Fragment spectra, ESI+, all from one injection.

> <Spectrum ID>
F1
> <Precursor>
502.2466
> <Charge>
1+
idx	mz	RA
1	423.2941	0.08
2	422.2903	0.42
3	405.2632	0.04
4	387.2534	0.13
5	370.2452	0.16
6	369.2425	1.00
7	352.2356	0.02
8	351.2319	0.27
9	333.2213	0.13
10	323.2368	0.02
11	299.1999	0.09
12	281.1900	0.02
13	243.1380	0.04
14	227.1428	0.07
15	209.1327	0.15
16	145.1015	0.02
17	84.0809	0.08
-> The ion is C24H40NO8S+. RT = 4.1 min

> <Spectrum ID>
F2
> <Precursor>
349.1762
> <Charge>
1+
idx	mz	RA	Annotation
1	331.2265	0.14
2	317.1493	0.41	C17H21N2O4+ loss of CH4O
3	313.2148	0.13
4	286.1273	0.07
5	285.1228	1.00	C16H17N2O3+ loss of C2H8O2
6	257.1283	0.66	C15H17N2O2+ loss of C3H8O3
7	229.1320	0.04
8	210.0689	0.03
9	175.1478	0.04
10	171.1167	0.04
11	161.1321	0.06	C12H17+
12	149.1324	0.05	C11H17+
13	147.1171	0.05	C11H15+
14	121.1015	0.03
15	81.0699	0.04	C6H9+
16	69.9684	0.03
17	61.9047	0.02
18	56.0173	0.02
-> Ion C18H25N2O5+, likely [M+H]+ of C18H24N2O5; structure open. RT = 4.2 min

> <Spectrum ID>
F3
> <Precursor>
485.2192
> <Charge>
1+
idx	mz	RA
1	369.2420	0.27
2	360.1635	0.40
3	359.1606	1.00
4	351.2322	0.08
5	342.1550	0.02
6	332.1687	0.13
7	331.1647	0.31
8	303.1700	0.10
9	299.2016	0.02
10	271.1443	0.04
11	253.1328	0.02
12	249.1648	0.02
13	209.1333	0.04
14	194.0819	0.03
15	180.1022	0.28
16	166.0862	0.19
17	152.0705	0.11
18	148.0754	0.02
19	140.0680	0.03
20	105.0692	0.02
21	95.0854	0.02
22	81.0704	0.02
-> Ion formula probably C24H37O8S+. A better scan would help confirm this. Much of the strong signal is not assigned to this ion. RT = 4.2 min

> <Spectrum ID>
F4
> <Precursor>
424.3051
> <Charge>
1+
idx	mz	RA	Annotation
1	424.3044	0.06	C24H42NO5+ (precursor)
2	389.2692	0.03
3	372.2614	0.14
4	371.2581	1.00	C24H35O3+ loss of 2 H2O + NH3
5	354.2516	0.06
6	353.2472	0.35	C24H33O2+ loss of H9NO3
7	336.2393	0.03
8	335.2368	0.14	C24H31O+ loss of H11NO4
9	300.1824	0.03
10	211.1483	0.03
11	197.1325	0.03
12	159.1169	0.03
13	119.0847	0.02
14	95.0855	0.03
15	59.0496	0.06	C3H7O+
-> Likely 3-Dehydrocholic acid, CC(CCC(=O)O)C1CCC2C3C(O)CC4CC(=O)CCC4(C)C3CC(O)C12C or a close isomer (C24H38O5, [M+NH4]+). Class: Steroids and steroid derivatives. RT = 4.2 min.
Possible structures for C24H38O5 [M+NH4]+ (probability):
  0.39 3-Dehydrocholic acid, CC(CCC(=O)O)C1CCC2C3C(O)CC4CC(=O)CCC4(C)C3CC(O)C12C
  0.61 something else

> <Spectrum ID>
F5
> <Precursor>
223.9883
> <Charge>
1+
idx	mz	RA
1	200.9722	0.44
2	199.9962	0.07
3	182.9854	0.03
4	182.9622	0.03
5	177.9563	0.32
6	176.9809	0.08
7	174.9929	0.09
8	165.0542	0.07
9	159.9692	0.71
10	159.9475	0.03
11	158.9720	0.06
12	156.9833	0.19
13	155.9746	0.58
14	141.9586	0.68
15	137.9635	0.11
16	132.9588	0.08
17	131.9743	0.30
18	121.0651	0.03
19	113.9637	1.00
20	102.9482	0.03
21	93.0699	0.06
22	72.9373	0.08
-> Likely inorganic or metal-containing ion. RT = 4.2 min

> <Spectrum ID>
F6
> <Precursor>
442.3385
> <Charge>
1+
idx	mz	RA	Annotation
1	425.3117	0.03
2	389.2703	0.03
3	371.2584	0.06
4	353.2486	0.03
5	250.9383	0.03
6	232.9285	0.03
7	175.1330	0.14	C9H19O3+
8	117.0909	0.31	C6H13O2+
9	59.0496	1.00	C3H7O+
10	57.0340	0.07	C3H5O+
-> Likely PPG (7), CC(O)COC(C)COC(C)COC(C)COC(C)COC(C)COC(C)CO (C21H44O8, [M+NH4]+). A better scan would help confirm this. RT = 4.2 min.
Possible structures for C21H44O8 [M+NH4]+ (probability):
  0.76 PPG (7), CC(O)COC(C)COC(C)COC(C)COC(C)COC(C)COC(C)CO
  0.24 something else

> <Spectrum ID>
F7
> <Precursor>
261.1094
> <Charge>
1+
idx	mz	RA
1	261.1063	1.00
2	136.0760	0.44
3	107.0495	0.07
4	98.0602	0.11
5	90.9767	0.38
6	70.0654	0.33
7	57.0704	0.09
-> Likely inorganic or metal-containing ion. A better scan would help confirm this. RT = 4.3 min

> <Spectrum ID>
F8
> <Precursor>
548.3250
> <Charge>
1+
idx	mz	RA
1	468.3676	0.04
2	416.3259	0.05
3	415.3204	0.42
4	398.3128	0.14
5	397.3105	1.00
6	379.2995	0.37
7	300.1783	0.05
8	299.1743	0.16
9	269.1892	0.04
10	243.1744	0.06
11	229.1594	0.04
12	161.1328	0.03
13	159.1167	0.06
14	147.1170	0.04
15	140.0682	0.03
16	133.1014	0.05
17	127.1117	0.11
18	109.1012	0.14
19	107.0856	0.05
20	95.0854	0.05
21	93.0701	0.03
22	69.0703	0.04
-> Ion formula probably C27H50NO8S+. RT = 4.3 min

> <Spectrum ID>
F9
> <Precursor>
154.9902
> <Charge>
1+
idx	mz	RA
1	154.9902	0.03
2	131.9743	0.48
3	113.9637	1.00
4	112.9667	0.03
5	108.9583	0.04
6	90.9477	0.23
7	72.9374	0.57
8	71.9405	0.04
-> Likely inorganic or metal-containing ion. RT = 4.3 min

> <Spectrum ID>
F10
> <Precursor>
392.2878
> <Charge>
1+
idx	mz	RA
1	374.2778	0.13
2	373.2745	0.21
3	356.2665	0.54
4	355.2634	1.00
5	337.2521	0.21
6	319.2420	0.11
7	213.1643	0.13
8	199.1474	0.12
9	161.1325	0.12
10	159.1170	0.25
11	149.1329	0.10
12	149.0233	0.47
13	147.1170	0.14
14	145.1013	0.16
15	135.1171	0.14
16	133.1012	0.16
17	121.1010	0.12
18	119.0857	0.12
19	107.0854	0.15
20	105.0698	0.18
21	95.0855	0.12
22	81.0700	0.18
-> Likely 12-Ketolithocholic acid, CC(CCC(=O)O)C1CCC2C3CCC4CC(O)CCC4(C)C3CC(=O)C12C or a close isomer (C24H38O4, [M+H]+). Class: Steroids and steroid derivatives. The selected precursor is its M+1 isotope peak. RT = 4.3 min

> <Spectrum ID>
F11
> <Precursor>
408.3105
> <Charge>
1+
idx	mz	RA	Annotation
1	374.2769	0.03
2	373.2738	0.27	C24H37O3+ loss of H2O + NH3
3	356.2667	0.13
4	355.2632	1.00	C24H35O2+ loss of 2 H2O + NH3
5	337.2520	0.06	C24H33O+ loss of H9NO3
6	319.2419	0.04
7	313.2158	0.04
8	247.1692	0.03
9	245.1536	0.04
10	241.1954	0.04
11	227.1792	0.04
12	213.1638	0.08	C16H21+
13	199.1481	0.04
14	159.1169	0.06	C12H15+
15	147.1168	0.03
16	145.1012	0.05	C11H13+
17	133.1012	0.04
18	119.0855	0.03
19	107.0855	0.04
20	105.0698	0.03
21	95.0855	0.04
22	81.0700	0.04
-> [M+NH4]+ of C24H38O4; a weak lead is 7alpha-hydroxy-3-oxo-5beta-cholan-24-oate, CC(CCC(=O)O)C1CCC2C3C(O)CC4CC(=O)CCC4(C)C3CCC12C or something close to it. Class: Steroids and steroid derivatives. RT = 4.3 min.
Possible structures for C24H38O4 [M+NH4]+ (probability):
  0.30 Apocholic acid, CC(CCC(=O)O)C1CCC2=C3CCC4CC(O)CCC4(C)C3CC(O)C21C
  0.12 7alpha-hydroxy-3-oxo-5beta-cholan-24-oate, CC(CCC(=O)O)C1CCC2C3C(O)CC4CC(=O)CCC4(C)C3CCC12C
  0.58 something else

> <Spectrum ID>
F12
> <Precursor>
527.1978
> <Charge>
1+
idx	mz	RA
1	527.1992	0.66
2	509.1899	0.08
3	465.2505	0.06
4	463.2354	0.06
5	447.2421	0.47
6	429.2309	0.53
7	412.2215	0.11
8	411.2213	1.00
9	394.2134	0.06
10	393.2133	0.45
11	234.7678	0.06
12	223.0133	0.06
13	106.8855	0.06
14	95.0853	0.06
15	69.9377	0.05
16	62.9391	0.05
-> Losses from the precursor: SO3 to 447.2421. By mass alone: 95.0853 C7H11+. RT = 4.4 min

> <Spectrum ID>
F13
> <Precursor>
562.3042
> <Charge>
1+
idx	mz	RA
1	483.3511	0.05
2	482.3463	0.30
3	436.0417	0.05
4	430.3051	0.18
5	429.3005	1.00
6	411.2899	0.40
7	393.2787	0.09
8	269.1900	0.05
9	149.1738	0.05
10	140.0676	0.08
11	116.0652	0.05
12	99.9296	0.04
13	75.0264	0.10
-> The ion is C27H48NO9S+. A better scan would help confirm this. RT = 4.4 min

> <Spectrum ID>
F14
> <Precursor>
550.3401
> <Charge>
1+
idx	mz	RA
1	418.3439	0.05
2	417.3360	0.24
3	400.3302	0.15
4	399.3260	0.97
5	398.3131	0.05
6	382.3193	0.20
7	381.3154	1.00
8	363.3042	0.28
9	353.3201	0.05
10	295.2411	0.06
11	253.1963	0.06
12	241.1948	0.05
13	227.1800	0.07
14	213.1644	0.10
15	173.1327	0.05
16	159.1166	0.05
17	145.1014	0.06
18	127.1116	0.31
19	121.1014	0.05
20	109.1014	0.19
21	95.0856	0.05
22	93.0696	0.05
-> Ion C27H52NO8S+, likely [M+NH4]+ of C27H48O8S; structure open. RT = 4.4 min

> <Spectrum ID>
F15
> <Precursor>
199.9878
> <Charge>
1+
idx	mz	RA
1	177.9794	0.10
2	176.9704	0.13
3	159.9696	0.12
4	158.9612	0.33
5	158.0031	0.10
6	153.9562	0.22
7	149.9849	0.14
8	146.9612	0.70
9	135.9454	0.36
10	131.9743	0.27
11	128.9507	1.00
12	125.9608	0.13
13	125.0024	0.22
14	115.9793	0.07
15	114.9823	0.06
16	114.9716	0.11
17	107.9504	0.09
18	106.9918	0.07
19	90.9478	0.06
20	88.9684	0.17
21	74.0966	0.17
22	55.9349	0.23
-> Likely inorganic or metal-containing ion. RT = 4.4 min

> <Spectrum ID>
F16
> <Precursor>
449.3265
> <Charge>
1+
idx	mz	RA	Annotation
1	431.3159	0.17	C27H43O4+ loss of H2O
2	413.3055	0.29	C27H41O3+ loss of 2 H2O
3	396.3016	0.11	C27H40O2+•
4	395.2933	0.56	C27H39O2+ loss of 3 H2O
5	326.1141	0.11
6	289.2151	1.00
7	271.2048	0.14	C19H27O+
8	253.1949	0.16
9	185.1320	0.11	C14H17+
10	159.1169	0.38	C12H15+
11	157.1011	0.12	C12H13+
12	149.1323	0.11	C11H17+
13	149.0961	0.26	C10H13O+
14	147.1173	0.15	C11H15+
15	141.0908	0.16	C8H13O2+
16	133.1008	0.15	C10H13+
17	131.0856	0.64	C10H11+
18	121.1016	0.14	C9H13+
19	109.1008	0.13	C8H13+
20	107.0855	0.16	C8H11+
21	95.0856	0.13	C7H11+
22	81.0700	0.28	C6H9+
-> The ion is C27H45O5+. Class: Steroids and steroid derivatives. A better scan would help confirm this. RT = 4.4 min

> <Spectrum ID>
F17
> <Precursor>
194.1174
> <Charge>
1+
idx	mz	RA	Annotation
1	194.1175	1.00	C11H16NO2+ (precursor)
2	136.0474	0.03
3	135.0441	0.56	C8H7O2+ loss of C3H9N
4	130.9775	0.01
5	116.9680	0.01
6	112.9669	0.04
7	111.9683	0.03
8	109.9586	0.01
9	107.0490	0.03	C7H7O+ loss of C4H9NO
10	58.0656	0.16	C3H8N+
-> Tentatively (4-carboxyphenyl)methyl-trimethylazanium, C[N+](C)(C)Cc1ccc(C(=O)O)cc1 (C11H16NO2, [M]+). RT = 4.5 min.
Possible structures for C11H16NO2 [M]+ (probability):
  0.57 (4-carboxyphenyl)methyl-trimethylazanium, C[N+](C)(C)Cc1ccc(C(=O)O)cc1
  0.06 (3-carboxyphenyl)methyl-trimethylazanium, C[N+](C)(C)Cc1cccc(C(=O)O)c1
  0.37 something else

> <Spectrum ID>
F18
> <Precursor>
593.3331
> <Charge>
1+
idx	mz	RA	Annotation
1	593.3331	0.27	C33H45N4O6+ (precursor)
2	469.2563	0.07
3	468.2492	0.10	C26H34N3O5+
4	345.1767	0.11
5	344.1728	1.00	C19H24N2O4+•
6	343.1654	0.39	C19H23N2O4+
7	325.1545	0.02
8	285.1591	0.05	C17H21N2O2+
9	271.1436	0.03
10	180.1018	0.04
11	140.0683	0.04
-> Ion C33H45N4O6+, likely [M+H]+ of C33H44N4O6; structure open. Class: Tetrapyrroles and derivatives. RT = 4.5 min.
Possible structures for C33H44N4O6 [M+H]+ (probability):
  0.16 CCC1=C(C)C(Cc2[nH]c(C=C3N=C(CC4NC(=O)C(C)C4CC)C(C)=C3CCC(=O)O)c(CCC(=O)O)c2C)NC1=O (in silico)
  0.84 something else

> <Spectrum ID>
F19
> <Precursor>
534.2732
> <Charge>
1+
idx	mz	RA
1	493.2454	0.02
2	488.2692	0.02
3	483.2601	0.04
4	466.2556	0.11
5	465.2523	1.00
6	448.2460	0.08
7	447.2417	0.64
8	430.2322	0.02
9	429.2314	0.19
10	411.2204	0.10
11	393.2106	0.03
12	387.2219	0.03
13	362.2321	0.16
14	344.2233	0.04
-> Tentative formulas, best first: C25H44NO9S+ (93% of fragment height). The first would be C25H43NO9S as [M+H]+. If C25H44NO9S+: peaks explained: 465.2523 C22H41O8S+, 447.2417 C22H39O7S+, 429.2314 C22H37O6S+, 411.2204 C22H35O5S+, 362.2321 C21H32NO4+. RT = 4.5 min

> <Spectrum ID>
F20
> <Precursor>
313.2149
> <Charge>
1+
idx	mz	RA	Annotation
1	313.2152	1.00	C21H29O2+ (precursor)
2	234.1156	0.13
3	232.1112	0.20
4	223.1056	0.53
5	214.0999	0.46
6	213.1637	0.15	C16H21+
7	205.0944	0.39
8	199.1484	0.21	C15H19+
9	185.1320	0.27	C14H17+
10	173.1328	0.20	C13H17+
11	171.1167	0.78	C13H15+
12	159.1168	0.47	C12H15+
13	157.1012	0.55	C12H13+
14	147.1171	0.13	C11H15+
15	145.1010	0.33	C11H13+
16	133.1011	0.64	C10H13+
17	119.0855	0.72	C9H11+
18	113.9637	0.42
19	107.0855	0.13	C8H11+
20	95.0855	0.16	C7H11+
21	85.0650	0.13	C5H9O+
22	81.0701	0.27	C6H9+
-> Ion formula probably C21H29O2+. RT = 4.6 min

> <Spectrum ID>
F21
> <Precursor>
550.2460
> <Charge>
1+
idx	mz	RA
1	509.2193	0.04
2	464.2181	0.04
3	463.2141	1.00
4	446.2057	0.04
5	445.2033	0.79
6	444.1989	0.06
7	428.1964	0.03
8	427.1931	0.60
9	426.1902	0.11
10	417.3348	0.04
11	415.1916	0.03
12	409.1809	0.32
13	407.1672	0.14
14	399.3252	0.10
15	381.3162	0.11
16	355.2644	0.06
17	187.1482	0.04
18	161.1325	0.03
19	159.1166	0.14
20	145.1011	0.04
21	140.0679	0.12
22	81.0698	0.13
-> By mass alone: 159.1166 C12H15+, 81.0698 C6H9+. RT = 4.6 min

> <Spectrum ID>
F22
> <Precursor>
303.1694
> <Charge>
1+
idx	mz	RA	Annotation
1	303.1696	1.00	C17H23N2O3+ (precursor)
2	285.1594	0.05	C17H21N2O2+ loss of H2O
3	267.1491	0.03
4	244.1528	0.09
5	243.1490	0.96	C15H19N2O+ loss of C2H4O2
6	230.1412	0.06
7	228.1256	0.03
8	226.1224	0.03
9	215.1180	0.02
10	180.1018	0.04	C10H14NO2+
11	166.0863	0.16	C9H12NO2+
12	148.0757	0.07	C9H10NO+
13	124.0757	0.05	C7H10NO+
-> [M+H]+ of C17H22N2O3; a weak lead is CCC1=C(C)C(=O)NC1=Cc1[nH]c(C)c(CCC(=O)O)c1C or something close to it. Class: Tetrapyrroles and derivatives. RT = 4.6 min.
Possible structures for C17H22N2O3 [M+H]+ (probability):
  0.29 CCC1=C(C)C(=O)NC1=Cc1[nH]c(C)c(CCC(=O)O)c1C
  0.05 CCC1=C(CC)C(=Cc2[nH]cc(CCC(=O)O)c2C)NC1=O
  0.04 CCC1=C(C)C(=O)NC1=Cc1cc(C)c(CCCC(=O)O)[nH]1
  0.62 something else

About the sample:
Species: Mus musculus
Instrument: Q Exactive
Preparation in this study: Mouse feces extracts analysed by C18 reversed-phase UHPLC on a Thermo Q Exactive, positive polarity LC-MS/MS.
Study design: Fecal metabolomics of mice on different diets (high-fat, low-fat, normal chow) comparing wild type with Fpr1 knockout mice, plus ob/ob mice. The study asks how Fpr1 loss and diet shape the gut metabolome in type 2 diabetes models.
Material: feces
Medium: high-fat diet
Genotype: Fpr1 knockout
Study: SEED - Fpr1
Tags: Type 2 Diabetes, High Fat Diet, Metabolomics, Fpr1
